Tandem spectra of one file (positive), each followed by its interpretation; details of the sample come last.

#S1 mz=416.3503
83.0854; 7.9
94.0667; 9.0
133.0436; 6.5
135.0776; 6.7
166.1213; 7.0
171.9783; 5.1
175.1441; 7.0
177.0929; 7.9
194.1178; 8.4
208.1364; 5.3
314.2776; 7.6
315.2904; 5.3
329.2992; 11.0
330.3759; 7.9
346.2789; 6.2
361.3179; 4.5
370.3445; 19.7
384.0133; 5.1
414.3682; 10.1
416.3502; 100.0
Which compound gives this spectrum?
Losses from the precursor: CH2O2 to 370.3445. Fragments with one fitting formula: 83.0854 C6H11+. RT 8.5 min.

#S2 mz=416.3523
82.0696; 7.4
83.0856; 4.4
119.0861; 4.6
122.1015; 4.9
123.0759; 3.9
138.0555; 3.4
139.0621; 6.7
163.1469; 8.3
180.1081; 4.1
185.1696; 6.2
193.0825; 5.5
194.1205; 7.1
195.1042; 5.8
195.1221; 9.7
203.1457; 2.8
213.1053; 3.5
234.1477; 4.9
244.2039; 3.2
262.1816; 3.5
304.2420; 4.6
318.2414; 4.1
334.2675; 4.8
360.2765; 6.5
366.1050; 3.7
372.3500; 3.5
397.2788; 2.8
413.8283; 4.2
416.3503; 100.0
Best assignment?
Tentative composition C27H46NO2+. RT 8.5 min.

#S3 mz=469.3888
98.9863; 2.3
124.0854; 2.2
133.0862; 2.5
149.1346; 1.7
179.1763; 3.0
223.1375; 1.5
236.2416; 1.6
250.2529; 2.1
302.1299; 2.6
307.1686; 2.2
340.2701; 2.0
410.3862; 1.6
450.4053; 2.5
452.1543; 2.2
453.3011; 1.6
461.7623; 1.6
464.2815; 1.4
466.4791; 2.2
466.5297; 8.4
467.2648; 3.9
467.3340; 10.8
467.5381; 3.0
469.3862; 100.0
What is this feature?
Tentative composition C26H54NaO5+. This ion alone may not settle the call. RT 8.5 min.

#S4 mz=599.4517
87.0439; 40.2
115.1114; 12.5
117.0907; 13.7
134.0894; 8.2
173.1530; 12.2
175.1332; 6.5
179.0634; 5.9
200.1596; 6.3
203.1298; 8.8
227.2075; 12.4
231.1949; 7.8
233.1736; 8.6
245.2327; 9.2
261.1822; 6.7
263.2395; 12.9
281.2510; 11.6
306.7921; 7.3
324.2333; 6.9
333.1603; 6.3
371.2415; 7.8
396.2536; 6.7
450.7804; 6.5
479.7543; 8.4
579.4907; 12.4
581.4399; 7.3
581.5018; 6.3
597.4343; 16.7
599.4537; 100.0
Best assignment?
Tentative composition C34H63O8+. RT 8.6 min.

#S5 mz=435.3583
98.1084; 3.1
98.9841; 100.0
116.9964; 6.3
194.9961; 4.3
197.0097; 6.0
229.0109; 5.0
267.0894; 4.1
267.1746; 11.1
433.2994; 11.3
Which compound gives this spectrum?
Tentatively Tris(2-ethylhexyl)phosphate, CCCCC(CC)COP(=O)(OCC(CC)CCCC)OCC(CC)CCCC or a related isomer (C24H51O4P, [M+H]+). A better scan would help confirm this. Estimated probability 0.51. RT 8.6 min.
Peak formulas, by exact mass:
- m/z 98.9841 H4O4P+
Candidates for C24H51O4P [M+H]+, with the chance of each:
- Tris(2-ethylhexyl)phosphate, CCCCC(CC)COP(=O)(OCC(CC)CCCC)OCC(CC)CCCC, p=0.31
- trioctyl phosphate, CCCCCCCCOP(=O)(OCCCCCCCC)OCCCCCCCC, p=0.04
- didodecyl hydrogen phosphate, CCCCCCCCCCCCOP(=O)(O)OCCCCCCCCCCCC, p=0.03
- something else, p=0.62

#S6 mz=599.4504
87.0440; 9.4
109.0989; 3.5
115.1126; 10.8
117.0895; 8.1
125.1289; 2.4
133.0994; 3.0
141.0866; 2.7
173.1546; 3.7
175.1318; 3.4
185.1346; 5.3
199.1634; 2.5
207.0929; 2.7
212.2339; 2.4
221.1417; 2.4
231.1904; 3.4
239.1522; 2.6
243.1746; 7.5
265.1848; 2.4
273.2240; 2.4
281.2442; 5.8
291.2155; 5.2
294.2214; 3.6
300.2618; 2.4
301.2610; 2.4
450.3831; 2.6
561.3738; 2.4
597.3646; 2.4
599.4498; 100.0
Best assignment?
Tentative composition C34H63O8+. A better scan would help confirm this. RT 8.6 min.

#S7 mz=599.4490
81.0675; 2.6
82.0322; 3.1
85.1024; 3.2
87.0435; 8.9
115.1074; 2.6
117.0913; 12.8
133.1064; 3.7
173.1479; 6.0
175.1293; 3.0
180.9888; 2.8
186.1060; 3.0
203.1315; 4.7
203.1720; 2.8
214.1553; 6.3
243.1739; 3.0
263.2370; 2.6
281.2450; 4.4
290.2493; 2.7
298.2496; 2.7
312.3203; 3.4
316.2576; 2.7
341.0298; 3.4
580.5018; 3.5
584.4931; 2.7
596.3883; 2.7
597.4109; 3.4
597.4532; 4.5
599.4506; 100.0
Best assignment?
Tentative composition C32H64NaO8+. A better scan would help confirm this. RT 8.6 min.

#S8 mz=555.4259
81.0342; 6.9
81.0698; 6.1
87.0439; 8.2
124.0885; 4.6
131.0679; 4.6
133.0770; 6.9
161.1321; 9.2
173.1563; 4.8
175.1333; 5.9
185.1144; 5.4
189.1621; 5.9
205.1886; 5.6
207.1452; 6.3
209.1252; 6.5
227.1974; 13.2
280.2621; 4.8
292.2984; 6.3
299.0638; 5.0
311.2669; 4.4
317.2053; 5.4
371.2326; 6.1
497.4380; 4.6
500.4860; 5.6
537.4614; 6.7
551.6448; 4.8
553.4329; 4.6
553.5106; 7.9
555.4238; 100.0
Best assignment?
Tentative composition C30H60NaO7+. A better scan would help confirm this. RT 8.7 min.

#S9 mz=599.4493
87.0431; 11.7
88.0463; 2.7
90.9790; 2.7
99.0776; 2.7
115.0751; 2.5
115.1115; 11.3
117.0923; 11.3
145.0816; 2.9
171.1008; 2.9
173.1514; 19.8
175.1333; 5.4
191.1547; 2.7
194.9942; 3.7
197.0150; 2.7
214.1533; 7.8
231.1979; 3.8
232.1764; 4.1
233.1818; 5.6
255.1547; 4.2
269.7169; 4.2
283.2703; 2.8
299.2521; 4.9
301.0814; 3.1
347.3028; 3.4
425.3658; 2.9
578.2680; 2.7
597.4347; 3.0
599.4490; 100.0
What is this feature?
Tentative composition C34H63O8+. A better scan would help confirm this. RT 8.7 min.

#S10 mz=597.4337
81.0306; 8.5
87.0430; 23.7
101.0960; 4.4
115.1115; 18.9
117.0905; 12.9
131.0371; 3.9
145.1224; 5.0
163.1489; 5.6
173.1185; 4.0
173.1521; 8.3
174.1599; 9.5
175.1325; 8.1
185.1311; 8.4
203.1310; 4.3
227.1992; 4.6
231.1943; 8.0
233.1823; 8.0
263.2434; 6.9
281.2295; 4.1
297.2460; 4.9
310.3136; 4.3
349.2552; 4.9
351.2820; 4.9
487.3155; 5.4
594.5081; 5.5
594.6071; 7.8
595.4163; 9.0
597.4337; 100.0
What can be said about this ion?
Tentative composition C32H62NaO8+. This ion alone may not settle the call. RT 8.7 min.

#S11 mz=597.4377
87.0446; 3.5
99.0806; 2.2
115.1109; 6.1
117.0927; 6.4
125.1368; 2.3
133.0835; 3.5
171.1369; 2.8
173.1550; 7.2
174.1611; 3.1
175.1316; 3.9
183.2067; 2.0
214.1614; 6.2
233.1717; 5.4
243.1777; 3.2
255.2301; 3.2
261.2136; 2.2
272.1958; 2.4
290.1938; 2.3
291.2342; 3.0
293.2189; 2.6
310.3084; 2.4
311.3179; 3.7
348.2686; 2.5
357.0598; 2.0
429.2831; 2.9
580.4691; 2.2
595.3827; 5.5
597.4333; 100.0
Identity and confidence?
Fragments with one fitting formula: 99.0806 C6H11O+, 87.0446 C4H7O2+. RT 8.7 min.

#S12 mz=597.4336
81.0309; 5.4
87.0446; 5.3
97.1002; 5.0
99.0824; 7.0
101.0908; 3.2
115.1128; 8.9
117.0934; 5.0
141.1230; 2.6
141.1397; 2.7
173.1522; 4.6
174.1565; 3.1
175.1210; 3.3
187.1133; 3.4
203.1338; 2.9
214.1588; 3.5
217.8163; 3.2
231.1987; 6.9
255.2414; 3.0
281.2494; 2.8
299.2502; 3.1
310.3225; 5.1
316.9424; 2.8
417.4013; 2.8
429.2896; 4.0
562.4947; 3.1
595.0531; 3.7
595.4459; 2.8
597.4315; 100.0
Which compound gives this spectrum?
Ion formula C32H62NaO8+; adduct and structure open. This ion alone may not settle the call. RT 8.7 min.

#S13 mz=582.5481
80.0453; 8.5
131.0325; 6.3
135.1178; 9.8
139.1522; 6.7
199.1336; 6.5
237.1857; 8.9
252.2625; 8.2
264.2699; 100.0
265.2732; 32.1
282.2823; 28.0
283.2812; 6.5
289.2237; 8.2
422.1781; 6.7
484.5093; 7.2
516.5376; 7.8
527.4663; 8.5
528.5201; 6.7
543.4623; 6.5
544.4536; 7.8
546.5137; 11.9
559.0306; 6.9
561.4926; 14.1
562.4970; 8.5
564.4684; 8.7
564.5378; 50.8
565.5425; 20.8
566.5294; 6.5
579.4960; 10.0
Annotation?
Ion formula C36H72NO4+; adduct and structure open. RT 8.8 min.

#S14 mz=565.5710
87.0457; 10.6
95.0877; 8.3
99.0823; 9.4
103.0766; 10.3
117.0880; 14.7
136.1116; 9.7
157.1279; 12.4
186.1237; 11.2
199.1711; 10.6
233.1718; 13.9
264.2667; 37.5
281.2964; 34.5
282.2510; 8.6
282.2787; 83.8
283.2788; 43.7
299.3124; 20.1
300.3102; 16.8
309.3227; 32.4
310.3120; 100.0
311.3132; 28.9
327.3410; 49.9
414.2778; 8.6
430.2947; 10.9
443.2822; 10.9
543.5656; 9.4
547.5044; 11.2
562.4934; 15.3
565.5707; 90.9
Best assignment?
Fragments with one fitting formula: 136.1116 C9H14N+. RT 8.8 min.

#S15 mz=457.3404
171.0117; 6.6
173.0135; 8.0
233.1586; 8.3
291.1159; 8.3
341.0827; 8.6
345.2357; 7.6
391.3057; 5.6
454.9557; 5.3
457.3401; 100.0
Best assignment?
Tentative composition C28H45N2O3+. A better scan would help confirm this. RT 8.8 min.

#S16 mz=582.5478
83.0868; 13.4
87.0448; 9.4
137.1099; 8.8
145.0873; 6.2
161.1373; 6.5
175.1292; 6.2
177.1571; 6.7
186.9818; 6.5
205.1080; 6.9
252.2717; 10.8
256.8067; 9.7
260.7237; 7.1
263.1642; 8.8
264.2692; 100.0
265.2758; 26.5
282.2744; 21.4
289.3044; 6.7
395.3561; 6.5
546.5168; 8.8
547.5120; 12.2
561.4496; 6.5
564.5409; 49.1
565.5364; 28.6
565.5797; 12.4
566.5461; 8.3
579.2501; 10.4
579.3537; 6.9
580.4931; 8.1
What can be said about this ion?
A weak lead: Cer 36:1;O3, C36H71NO4, [M+H]+. RT 8.8 min.

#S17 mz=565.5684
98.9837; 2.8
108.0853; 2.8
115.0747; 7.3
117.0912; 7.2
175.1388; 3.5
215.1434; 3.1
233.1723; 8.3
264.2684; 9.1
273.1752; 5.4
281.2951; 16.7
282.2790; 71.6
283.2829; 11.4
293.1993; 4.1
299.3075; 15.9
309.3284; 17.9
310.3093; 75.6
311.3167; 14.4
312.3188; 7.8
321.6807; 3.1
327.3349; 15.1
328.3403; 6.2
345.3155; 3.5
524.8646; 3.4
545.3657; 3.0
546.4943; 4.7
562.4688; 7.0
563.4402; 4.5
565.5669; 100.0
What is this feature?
Ion formula C36H73N2O2+; adduct and structure open. A better scan would help confirm this. RT 8.8 min.

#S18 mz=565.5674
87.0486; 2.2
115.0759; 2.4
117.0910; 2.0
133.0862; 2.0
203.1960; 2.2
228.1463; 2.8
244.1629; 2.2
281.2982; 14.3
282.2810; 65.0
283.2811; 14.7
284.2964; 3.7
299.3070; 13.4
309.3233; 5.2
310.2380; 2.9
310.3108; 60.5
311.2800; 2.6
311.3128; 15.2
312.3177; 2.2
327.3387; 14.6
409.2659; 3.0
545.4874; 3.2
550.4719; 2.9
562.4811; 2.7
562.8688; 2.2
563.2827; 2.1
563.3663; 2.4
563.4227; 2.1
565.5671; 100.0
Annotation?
Ion formula C36H73N2O2+; adduct and structure open. A better scan would help confirm this. RT 8.9 min.

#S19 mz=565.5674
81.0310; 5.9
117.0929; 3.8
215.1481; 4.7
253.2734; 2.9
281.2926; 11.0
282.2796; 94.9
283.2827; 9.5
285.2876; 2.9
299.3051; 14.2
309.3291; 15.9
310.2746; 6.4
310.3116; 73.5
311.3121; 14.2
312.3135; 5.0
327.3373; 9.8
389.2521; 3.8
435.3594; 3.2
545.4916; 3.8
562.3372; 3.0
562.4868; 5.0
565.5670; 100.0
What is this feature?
Likely N-[2-(hexadecanoylamino)ethyl]octadecanamide, CCCCCCCCCCCCCCCCCC(=O)NCCNC(=O)CCCCCCCCCCCCCCC or a close isomer (C36H72N2O2, [M+H]+). A better scan would help confirm this. Estimated probability 0.74. RT 8.9 min.
Peak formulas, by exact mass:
- m/z 282.2796 C18H36NO+
- m/z 299.3051 C18H39N2O+
- m/z 310.2746 C19H36NO2+
- m/z 310.3116 C20H40NO+
- m/z 327.3373 C20H43N2O+
- m/z 565.5670 C36H73N2O2+ precursor
Candidates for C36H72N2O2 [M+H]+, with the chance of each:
- N-[2-(hexadecanoylamino)ethyl]octadecanamide, CCCCCCCCCCCCCCCCCC(=O)NCCNC(=O)CCCCCCCCCCCCCCC, p=0.74
- something else, p=0.26

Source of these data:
Organism or sample type: Homo sapiens
MS platform: maXis
Study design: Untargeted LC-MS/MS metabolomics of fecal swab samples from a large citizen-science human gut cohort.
Clinical group: unhealthy (not otherwise specified)
Material: feces
Extract: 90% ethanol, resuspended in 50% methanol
Data set: AmericanGut3K dataset
